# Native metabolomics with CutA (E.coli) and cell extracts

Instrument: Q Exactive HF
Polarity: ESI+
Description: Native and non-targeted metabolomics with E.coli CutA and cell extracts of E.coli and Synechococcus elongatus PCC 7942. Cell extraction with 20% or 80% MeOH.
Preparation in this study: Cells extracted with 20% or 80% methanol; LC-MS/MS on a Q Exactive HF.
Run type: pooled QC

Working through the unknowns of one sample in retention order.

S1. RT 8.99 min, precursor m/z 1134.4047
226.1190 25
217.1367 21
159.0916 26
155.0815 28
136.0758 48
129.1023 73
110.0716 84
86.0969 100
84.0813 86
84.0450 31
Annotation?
Fragments with one fitting formula: 110.0716 C5H8N3+, 86.0969 C5H12N+, 84.0813 C5H10N+, 84.0450 C4H6NO+. Commonly read as 110.0716 (histidine immonium), 86.0969 (leucine or isoleucine immonium), 84.0813 (lysine or pipecolate immonium), though other structures fit.

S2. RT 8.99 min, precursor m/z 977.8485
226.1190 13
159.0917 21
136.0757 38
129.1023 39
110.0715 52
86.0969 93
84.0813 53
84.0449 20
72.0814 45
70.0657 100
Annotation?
Fragments with one fitting formula: 110.0715 C5H8N3+, 86.0969 C5H12N+, 84.0813 C5H10N+, 84.0449 C4H6NO+, 72.0814 C4H10N+. Commonly read as 110.0715 (histidine immonium), 86.0969 (leucine or isoleucine immonium), 84.0813 (lysine or pipecolate immonium), though other structures fit.

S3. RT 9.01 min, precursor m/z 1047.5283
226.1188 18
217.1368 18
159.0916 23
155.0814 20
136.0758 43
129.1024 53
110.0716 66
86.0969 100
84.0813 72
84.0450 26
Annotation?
Fragments with one fitting formula: 110.0716 C5H8N3+, 86.0969 C5H12N+, 84.0813 C5H10N+, 84.0450 C4H6NO+. Commonly read as 110.0716 (histidine immonium), 86.0969 (leucine or isoleucine immonium), 84.0813 (lysine or pipecolate immonium), though other structures fit.

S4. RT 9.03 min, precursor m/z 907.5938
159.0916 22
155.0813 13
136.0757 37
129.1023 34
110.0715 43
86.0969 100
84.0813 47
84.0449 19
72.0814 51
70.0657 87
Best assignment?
Fragments with one fitting formula: 110.0715 C5H8N3+, 86.0969 C5H12N+, 84.0813 C5H10N+, 84.0449 C4H6NO+. Commonly read as 110.0715 (histidine immonium), 86.0969 (leucine or isoleucine immonium), 84.0813 (lysine or pipecolate immonium), though other structures fit.

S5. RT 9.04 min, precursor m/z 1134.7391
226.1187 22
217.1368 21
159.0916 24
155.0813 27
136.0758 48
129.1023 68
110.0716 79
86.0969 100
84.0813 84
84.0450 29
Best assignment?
Fragments with one fitting formula: 110.0716 C5H8N3+, 86.0969 C5H12N+, 84.0813 C5H10N+, 84.0450 C4H6NO+. Commonly read as 110.0716 (histidine immonium), 86.0969 (leucine or isoleucine immonium), 84.0813 (lysine or pipecolate immonium), though other structures fit.

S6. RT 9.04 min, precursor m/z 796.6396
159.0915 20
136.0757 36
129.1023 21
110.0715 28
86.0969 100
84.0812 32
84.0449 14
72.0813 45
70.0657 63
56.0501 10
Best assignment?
Fragments with one fitting formula: 110.0715 C5H8N3+, 86.0969 C5H12N+, 84.0812 C5H10N+, 84.0449 C4H6NO+, 72.0813 C4H10N+, 70.0657 C4H8N+. Commonly read as 110.0715 (histidine immonium), 86.0969 (leucine or isoleucine immonium), 84.0812 (lysine or pipecolate immonium), though other structures fit.

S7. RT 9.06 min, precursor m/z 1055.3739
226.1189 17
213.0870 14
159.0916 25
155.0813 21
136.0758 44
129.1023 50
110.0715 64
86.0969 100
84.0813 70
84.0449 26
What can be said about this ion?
Fragments with one fitting formula: 110.0715 C5H8N3+, 86.0969 C5H12N+, 84.0813 C5H10N+, 84.0449 C4H6NO+. Commonly read as 110.0715 (histidine immonium), 86.0969 (leucine or isoleucine immonium), 84.0813 (lysine or pipecolate immonium), though other structures fit.

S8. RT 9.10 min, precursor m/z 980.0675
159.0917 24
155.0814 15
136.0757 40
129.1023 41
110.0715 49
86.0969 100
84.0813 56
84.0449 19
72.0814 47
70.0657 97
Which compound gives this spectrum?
Fragments with one fitting formula: 110.0715 C5H8N3+, 86.0969 C5H12N+, 84.0813 C5H10N+, 84.0449 C4H6NO+, 72.0814 C4H10N+. Commonly read as 110.0715 (histidine immonium), 86.0969 (leucine or isoleucine immonium), 84.0813 (lysine or pipecolate immonium), though other structures fit.

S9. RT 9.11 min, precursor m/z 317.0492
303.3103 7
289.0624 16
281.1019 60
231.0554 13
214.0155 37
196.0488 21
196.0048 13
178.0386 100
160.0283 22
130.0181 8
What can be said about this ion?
Likely calcium adduct ion: CaC10H17N2O5S+. (p = 0.57)

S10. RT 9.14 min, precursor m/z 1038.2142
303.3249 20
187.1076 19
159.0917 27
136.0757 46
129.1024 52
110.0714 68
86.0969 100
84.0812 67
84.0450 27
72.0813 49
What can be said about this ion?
Fragments with one fitting formula: 110.0714 C5H8N3+, 86.0969 C5H12N+, 84.0812 C5H10N+, 72.0813 C4H10N+. Commonly read as 110.0714 (histidine immonium), 86.0969 (leucine or isoleucine immonium), 84.0812 (lysine or pipecolate immonium), though other structures fit.

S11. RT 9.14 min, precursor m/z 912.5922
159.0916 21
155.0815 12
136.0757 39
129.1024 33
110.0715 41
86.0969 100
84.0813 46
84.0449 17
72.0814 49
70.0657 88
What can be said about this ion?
Fragments with one fitting formula: 110.0715 C5H8N3+, 86.0969 C5H12N+, 84.0813 C5H10N+, 84.0449 C4H6NO+, 72.0814 C4H10N+. Commonly read as 110.0715 (histidine immonium), 86.0969 (leucine or isoleucine immonium), 84.0813 (lysine or pipecolate immonium), though other structures fit.

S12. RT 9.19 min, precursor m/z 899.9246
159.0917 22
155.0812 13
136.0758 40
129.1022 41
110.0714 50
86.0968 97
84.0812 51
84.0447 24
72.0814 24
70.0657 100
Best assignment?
Fragments with one fitting formula: 110.0714 C5H8N3+, 86.0968 C5H12N+, 84.0812 C5H10N+, 84.0447 C4H6NO+, 72.0814 C4H10N+, 70.0657 C4H8N+. Commonly read as 110.0714 (histidine immonium), 86.0968 (leucine or isoleucine immonium), 84.0812 (lysine or pipecolate immonium), though other structures fit.

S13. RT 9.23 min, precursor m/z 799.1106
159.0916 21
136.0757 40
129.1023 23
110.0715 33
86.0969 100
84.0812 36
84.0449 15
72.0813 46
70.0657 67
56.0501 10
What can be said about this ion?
Fragments with one fitting formula: 110.0715 C5H8N3+, 86.0969 C5H12N+, 84.0812 C5H10N+, 84.0449 C4H6NO+, 72.0813 C4H10N+, 70.0657 C4H8N+. Commonly read as 110.0715 (histidine immonium), 86.0969 (leucine or isoleucine immonium), 84.0812 (lysine or pipecolate immonium), though other structures fit.

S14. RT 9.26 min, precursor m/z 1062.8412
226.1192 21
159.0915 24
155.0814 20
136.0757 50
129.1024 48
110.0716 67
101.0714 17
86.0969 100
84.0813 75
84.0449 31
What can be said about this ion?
Fragments with one fitting formula: 110.0716 C5H8N3+, 101.0714 C4H9N2O+, 86.0969 C5H12N+, 84.0813 C5H10N+, 84.0449 C4H6NO+. Commonly read as 110.0716 (histidine immonium), 86.0969 (leucine or isoleucine immonium), 84.0813 (lysine or pipecolate immonium), though other structures fit.

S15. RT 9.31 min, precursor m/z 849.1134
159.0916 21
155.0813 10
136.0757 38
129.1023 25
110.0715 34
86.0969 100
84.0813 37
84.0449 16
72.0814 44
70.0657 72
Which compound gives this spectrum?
Fragments with one fitting formula: 110.0715 C5H8N3+, 86.0969 C5H12N+, 84.0813 C5H10N+, 84.0449 C4H6NO+, 72.0814 C4H10N+. Commonly read as 110.0715 (histidine immonium), 86.0969 (leucine or isoleucine immonium), 84.0813 (lysine or pipecolate immonium), though other structures fit.
